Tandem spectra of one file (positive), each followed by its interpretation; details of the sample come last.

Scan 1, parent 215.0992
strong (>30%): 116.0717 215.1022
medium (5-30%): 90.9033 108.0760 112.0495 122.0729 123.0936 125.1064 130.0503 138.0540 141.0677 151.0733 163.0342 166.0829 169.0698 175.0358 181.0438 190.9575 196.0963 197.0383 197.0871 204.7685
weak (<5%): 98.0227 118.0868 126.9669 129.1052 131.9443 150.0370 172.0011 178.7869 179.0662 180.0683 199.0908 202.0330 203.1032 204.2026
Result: Unknown. Retention 32 s.

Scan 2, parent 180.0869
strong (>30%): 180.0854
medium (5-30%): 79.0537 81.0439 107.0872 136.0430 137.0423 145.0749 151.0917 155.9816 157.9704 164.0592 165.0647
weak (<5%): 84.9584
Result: By mass alone: 81.0439 C4H5N2+. Retention 67 s.

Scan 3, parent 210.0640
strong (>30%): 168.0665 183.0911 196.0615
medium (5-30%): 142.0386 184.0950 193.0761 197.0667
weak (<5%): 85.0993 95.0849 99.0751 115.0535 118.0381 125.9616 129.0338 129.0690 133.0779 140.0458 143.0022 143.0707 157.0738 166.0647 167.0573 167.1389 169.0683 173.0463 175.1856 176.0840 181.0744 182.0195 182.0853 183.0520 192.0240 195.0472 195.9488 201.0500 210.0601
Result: Likely calcium adduct ion: CaC6H15N2O2Na+. Retention 114 s.

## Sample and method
Organism or sample type: Homo sapiens
Mass spectrometer: maXis
Study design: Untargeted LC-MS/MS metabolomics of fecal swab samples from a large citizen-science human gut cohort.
Clinical group: healthy
Material: feces
Extract: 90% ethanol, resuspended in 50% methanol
Data set: AmericanGut3K dataset
